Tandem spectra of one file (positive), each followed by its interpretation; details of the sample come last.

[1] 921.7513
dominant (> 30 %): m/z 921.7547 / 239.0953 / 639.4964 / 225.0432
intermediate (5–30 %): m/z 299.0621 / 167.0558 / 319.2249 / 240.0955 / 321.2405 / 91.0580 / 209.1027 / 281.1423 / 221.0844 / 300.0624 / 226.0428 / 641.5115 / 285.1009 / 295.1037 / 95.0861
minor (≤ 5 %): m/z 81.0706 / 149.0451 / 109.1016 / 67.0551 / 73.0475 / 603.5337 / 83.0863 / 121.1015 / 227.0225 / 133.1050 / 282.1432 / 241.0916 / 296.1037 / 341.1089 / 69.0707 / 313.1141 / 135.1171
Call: Best ion formula, uncertain: C57H102NaO7+. A better scan would help confirm this. The spectrum may be mixed. RT = 16.8 min Collision energy 27.5.

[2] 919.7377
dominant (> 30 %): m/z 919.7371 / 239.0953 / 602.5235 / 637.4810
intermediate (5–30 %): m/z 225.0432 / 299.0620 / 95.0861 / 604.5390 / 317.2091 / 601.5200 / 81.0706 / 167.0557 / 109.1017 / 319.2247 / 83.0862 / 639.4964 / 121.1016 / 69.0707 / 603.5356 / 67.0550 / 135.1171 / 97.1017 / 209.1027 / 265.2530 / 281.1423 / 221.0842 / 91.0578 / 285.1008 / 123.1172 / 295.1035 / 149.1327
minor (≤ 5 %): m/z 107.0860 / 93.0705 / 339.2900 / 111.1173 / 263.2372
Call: Best ion formula, uncertain: C57H100NaO7+. The spectrum may be mixed. RT = 16.8 min Collision energy 27.5.

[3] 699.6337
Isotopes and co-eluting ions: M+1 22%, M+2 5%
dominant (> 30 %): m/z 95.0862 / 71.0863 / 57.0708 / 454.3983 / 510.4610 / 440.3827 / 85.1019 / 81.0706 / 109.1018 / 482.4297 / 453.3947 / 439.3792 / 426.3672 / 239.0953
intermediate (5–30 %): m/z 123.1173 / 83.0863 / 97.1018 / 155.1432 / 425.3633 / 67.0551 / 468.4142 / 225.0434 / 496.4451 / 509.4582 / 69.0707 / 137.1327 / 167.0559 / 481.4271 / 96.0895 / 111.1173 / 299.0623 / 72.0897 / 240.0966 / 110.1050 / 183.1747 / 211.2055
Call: Best ion formula, uncertain: C42H84NO6+. RT = 16.8 min Collision energy 27.5.

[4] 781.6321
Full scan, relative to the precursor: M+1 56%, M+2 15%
dominant (> 30 %): m/z 781.6328 [C48H86NaO6+ (precursor)]
intermediate (5–30 %): m/z 95.0862 [C7H11+] / 81.0706 [C6H9+] / 501.3923 [C30H54NaO4+] / 479.4102 / 109.1017 [C8H13+] / 83.0862 [C6H11+]
minor (≤ 5 %): m/z 135.1172 / 499.3770 [C30H52NaO4+] / 121.1016 / 67.0551 [C5H7+] / 69.0707 [C5H9+] / 513.3926 [C31H54NaO4+] / 97.1018 [C7H13+] / 71.0863 [C5H11+] / 527.4083 [C32H56NaO4+] / 57.0708 [C4H9+] / 477.3948 / 505.4264 / 123.1171 / 491.4103 / 555.4391 [C34H60NaO4+] / 583.4711 [C36H64NaO4+ loss of C12H22O2] / 581.4547 [C36H62NaO4+] / 93.0705 [C7H9+] / 547.4732 / 107.0861 [C8H11+] / 149.1329 / 553.4246 [C34H58NaO4+] / 533.4574 / 96.9629 / 561.4894 / 111.1173 [C8H15+] / 601.5209 / 511.3761 / 85.1019 [C6H13+]
Call: Best ion formula, uncertain: C48H86NaO6+. RT = 16.9 min Collision energy 27.5.

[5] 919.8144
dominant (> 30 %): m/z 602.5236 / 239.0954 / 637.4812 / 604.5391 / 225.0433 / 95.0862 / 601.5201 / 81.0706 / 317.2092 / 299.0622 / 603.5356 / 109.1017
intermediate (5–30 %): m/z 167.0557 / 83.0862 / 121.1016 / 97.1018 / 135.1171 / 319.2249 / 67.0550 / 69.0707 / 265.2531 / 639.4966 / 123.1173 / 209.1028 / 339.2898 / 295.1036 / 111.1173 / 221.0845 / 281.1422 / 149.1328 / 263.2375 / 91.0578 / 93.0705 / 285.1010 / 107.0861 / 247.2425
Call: Best ion formula, uncertain: C57H108NO7+. What was isolated is the M+1 isotope of that ion. (p = 0.78) The spectrum may be mixed. RT = 16.9 min Collision energy 27.5.

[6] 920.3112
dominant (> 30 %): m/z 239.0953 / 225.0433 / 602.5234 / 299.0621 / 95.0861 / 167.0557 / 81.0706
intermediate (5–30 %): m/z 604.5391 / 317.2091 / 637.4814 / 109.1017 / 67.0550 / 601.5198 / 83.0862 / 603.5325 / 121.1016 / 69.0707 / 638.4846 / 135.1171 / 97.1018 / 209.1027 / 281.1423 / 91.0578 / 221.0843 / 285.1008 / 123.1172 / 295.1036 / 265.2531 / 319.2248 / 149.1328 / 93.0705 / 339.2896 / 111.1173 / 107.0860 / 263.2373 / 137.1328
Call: Reads as siloxane background ion. A better scan would help confirm this. (p = 0.93) The spectrum may be mixed. RT = 16.9 min Collision energy 27.5.

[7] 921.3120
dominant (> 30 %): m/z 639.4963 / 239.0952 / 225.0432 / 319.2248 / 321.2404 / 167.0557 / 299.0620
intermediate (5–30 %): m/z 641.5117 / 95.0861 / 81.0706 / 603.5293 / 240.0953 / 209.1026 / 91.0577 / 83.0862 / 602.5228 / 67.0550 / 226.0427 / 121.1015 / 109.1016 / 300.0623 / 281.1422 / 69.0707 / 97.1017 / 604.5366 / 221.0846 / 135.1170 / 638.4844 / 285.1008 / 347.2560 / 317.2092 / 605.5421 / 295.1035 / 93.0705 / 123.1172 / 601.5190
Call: Reads as siloxane background ion. A better scan would help confirm this. (p = 0.93) The spectrum may be mixed. RT = 16.9 min Collision energy 27.5.

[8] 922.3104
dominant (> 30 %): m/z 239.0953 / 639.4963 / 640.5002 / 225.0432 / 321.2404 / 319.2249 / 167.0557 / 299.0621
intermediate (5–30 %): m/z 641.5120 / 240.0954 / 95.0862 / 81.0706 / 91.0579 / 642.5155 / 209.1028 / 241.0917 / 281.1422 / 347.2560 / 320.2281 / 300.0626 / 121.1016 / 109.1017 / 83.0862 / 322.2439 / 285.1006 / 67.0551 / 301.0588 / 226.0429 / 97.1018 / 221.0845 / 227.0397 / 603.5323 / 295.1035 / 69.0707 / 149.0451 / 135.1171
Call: Reads as siloxane background ion. A better scan would help confirm this. (p = 0.93) The spectrum may be mixed. RT = 16.9 min Collision energy 27.5.

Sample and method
Organism or sample type: Homo sapiens
MS platform: Thermo Q Exactive Orbitrap
Preparation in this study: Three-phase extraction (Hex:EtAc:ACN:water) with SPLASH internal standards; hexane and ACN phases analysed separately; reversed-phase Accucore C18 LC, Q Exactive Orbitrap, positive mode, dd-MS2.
Extract: hexane phase (neutral lipids)
Material: adipose tissue
Clinical group: healthy
This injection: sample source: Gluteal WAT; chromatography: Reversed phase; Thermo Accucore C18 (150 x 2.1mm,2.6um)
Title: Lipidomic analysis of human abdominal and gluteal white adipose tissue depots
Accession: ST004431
